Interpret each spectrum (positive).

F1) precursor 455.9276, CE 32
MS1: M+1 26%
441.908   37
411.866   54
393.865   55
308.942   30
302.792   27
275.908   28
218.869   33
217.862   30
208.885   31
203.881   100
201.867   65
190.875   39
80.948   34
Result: Likely inorganic or metal-containing ion. (p = 0.80). Observed at 880 s.

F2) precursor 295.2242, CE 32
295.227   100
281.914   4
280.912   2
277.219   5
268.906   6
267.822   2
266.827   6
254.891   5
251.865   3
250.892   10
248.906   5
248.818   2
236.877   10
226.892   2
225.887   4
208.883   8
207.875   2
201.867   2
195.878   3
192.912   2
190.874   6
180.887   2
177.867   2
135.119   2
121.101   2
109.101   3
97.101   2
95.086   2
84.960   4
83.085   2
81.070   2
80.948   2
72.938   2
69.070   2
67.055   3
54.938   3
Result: Fragments with one fitting formula: 97.101 C7H13+, 95.086 C7H11+, 83.085 C6H11+, 81.070 C6H9+, 69.070 C5H9+, 67.055 C5H7+. The spectrum may be mixed. Observed at 881 s.

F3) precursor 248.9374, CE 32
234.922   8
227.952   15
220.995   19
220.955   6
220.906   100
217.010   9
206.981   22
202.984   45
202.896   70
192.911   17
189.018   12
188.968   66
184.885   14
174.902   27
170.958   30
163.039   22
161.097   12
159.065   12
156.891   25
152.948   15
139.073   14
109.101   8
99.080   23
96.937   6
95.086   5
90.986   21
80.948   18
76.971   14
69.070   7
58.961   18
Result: Likely inorganic or metal-containing ion. (p = 0.80) The spectrum may be mixed. Observed at 881 s.

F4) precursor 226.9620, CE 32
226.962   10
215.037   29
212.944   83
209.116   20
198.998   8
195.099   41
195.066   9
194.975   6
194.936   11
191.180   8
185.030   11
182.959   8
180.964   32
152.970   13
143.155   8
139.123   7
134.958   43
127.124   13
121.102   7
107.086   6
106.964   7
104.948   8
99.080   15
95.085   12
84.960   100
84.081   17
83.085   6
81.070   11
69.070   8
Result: Not annotated. The spectrum may be mixed. Observed at 881 s.

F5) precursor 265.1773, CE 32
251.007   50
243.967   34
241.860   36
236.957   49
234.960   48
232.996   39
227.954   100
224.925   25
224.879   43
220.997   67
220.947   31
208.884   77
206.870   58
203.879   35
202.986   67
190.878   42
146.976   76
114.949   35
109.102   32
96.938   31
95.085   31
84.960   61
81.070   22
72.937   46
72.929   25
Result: Fragments with one fitting formula: 95.085 C7H11+, 81.070 C6H9+. The spectrum may be mixed. Observed at 882 s.

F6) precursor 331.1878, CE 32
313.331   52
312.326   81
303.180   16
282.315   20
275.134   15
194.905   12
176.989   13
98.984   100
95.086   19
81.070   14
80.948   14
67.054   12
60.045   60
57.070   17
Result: Ion formula probably C18H28NaO4+. This scan alone may not settle the call. The spectrum may be mixed. Observed at 882 s.

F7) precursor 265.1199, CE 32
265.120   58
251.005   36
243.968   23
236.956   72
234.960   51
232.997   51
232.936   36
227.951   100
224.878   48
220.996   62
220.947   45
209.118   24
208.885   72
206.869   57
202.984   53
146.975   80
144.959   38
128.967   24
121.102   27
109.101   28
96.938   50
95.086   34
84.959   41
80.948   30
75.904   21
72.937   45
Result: Fragments with one fitting formula: 109.101 C8H13+, 95.086 C7H11+. The spectrum may be mixed. Observed at 882 s.

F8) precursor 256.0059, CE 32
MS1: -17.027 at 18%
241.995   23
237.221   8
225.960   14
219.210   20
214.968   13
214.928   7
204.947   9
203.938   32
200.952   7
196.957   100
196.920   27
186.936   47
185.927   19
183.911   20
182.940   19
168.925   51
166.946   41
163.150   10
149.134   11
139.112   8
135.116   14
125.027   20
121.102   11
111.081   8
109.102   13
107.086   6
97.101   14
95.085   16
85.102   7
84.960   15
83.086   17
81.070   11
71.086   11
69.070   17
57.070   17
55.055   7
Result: Probably not a sample metabolite as such: iron adduct ion, FeC6H16O5S+. (p = 0.84). Observed at 883 s.

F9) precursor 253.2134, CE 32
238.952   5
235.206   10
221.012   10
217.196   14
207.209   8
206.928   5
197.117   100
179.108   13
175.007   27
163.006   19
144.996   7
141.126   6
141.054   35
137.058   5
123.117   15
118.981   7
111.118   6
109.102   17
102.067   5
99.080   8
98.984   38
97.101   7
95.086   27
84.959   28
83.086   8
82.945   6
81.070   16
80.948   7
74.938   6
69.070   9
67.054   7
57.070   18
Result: Fragments with one fitting formula: 57.070 C4H9+. The spectrum may be mixed. Observed at 883 s.

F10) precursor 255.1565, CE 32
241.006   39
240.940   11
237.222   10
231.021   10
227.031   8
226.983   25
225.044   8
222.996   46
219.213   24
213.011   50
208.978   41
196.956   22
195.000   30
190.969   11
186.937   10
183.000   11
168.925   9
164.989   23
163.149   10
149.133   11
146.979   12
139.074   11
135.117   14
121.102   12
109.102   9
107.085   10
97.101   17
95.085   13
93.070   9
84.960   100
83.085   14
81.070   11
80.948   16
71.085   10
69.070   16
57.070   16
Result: Fragments with one fitting formula: 97.101 C7H13+, 83.085 C6H11+, 71.085 C5H11+, 69.070 C5H9+, 57.070 C4H9+. The spectrum may be mixed. Observed at 883 s.

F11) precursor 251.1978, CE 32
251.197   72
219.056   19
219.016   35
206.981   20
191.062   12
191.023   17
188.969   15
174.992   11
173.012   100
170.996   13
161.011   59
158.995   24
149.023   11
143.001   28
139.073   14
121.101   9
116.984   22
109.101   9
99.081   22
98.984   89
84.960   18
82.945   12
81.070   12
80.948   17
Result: Fragments with one fitting formula: 99.081 C6H11O+. The spectrum may be mixed. Observed at 885 s.

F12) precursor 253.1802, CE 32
239.149   5
238.948   11
221.113   7
221.013   14
206.927   9
197.118   100 <C11H17O3+ (loss of C4H8)>
192.911   8
179.106   14 <C11H15O2+ (loss of C4H10O)>
175.006   26
163.007   17
151.112   9 <C10H15O+>
141.055   35 <C7H9O3+>
135.116   8 <C10H15+>
123.117   6 <C9H15+>
123.043   8 <C7H7O2+>
118.981   10
113.061   8 <C6H9O2+>
109.101   13 <C8H13+>
99.081   9 <C6H11O+>
98.984   44
97.100   7 <C7H13+>
97.028   10 <C5H5O2+>
95.086   12 <C7H11+>
84.960   31
83.086   8 <C6H11+>
82.945   7
81.070   12 <C6H9+>
80.948   7
74.937   6
69.070   8 <C5H9+>
57.070   14 <C4H9+>
Result: Ion formula probably C15H25O3+. (p = 0.61) The spectrum may be mixed. Observed at 885 s.

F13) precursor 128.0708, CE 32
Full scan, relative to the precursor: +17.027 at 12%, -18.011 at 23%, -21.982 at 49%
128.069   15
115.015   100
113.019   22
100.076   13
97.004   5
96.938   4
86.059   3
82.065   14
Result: Ion formula C6H10NO2+; adduct and structure open. This scan alone may not settle the call. Some main peaks are unassigned, so the spectrum may be mixed. Observed at 885 s.

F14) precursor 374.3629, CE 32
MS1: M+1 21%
374.363   100 <C22H48NO3+ precursor>
356.353   3 <C22H46NO2+ (loss of H2O)>
326.341   23 <C21H44NO+ (loss of CH4O2)>
122.081   5 <C4H12NO3+>
118.086   3 <C5H12NO2+>
88.076   9 <C4H10NO+>
86.060   1 <C4H8NO+>
85.101   1 <C6H13+>
74.060   4 <C3H8NO+>
71.085   1 <C5H11+>
58.065   2 <C3H8N+>
57.070   2 <C4H9+>
56.050   3 <C3H6N+>
Result: Tentatively N,N-bis(2-hydroxyethyl)octadecan-1-amine oxide, CCCCCCCCCCCCCCCCCC[N+]([O-])(CCO)CCO or a related isomer (C22H47NO3, [M+H]+). Class: Organonitrogen compounds. (p = 0.60). Observed at 886 s.
Structure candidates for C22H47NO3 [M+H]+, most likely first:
N,N-bis(2-hydroxyethyl)octadecan-1-amine oxide, CCCCCCCCCCCCCCCCCC[N+]([O-])(CCO)CCO: 60%
other: 40%

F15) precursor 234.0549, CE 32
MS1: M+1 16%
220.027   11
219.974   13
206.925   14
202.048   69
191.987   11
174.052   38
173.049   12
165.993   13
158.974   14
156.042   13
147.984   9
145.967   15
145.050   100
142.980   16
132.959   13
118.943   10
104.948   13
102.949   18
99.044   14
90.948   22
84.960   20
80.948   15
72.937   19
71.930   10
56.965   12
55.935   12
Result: Precursor loses C5H8 to 165.993. Fragments with one fitting formula: 99.044 C5H7O2+. Observed at 886 s.

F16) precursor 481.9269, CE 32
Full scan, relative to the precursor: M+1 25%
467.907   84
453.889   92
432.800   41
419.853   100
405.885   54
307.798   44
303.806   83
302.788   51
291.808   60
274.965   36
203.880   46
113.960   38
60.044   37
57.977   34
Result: Likely inorganic or metal-containing ion. (p = 0.65). Observed at 886 s.

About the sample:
Species: Homo sapiens
MS platform: Thermo Q Exactive HF-X Orbitrap
Run details: birth outcome: Live birth; material: seminal plasma; clinical group: low semen quality; seminal quality: LSQ; chromatography: Reversed phase; Acquity UPLC HSS T3 C18 (100 x 2.1mm, 1.8um)
Title: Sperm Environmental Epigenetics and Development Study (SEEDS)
